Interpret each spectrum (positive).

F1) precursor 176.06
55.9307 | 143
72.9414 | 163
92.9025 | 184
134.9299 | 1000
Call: Reads as inorganic or metal-containing ion. This scan alone may not settle the call. tR 680 s.

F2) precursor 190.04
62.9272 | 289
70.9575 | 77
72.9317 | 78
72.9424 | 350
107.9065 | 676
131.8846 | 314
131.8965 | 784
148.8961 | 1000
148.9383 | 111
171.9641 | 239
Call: Reads as inorganic or metal-containing ion. This scan alone may not settle the call. tR 680 s.

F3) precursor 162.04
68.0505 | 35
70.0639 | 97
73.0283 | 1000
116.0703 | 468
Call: No formula scored well. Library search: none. tR 680 s.

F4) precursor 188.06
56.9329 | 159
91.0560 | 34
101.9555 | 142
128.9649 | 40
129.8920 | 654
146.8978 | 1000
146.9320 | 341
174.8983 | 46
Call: Reads as inorganic or metal-containing ion. tR 680 s.

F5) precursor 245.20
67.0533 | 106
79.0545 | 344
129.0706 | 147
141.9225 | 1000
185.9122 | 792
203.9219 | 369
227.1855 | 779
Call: Reads as inorganic or metal-containing ion. This scan alone may not settle the call. tR 679 s.

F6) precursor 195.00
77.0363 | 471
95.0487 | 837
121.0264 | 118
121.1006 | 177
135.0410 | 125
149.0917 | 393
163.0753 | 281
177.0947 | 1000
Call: No formula scored well. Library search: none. tR 679 s.

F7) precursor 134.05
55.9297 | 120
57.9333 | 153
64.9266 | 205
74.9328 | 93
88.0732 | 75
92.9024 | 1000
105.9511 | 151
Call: Reads as inorganic or metal-containing ion. tR 680 s.

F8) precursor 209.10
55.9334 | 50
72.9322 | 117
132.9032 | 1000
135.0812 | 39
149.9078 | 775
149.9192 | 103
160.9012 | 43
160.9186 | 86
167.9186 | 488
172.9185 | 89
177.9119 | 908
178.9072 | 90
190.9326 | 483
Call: Reads as inorganic or metal-containing ion. tR 679 s.

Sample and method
Organism or sample type: Mus musculus
Mass spectrometer: ABI Sciex 5600 TripleTOF
Treatment: untreated control
Genotype: wild type
Material: serum
Sample: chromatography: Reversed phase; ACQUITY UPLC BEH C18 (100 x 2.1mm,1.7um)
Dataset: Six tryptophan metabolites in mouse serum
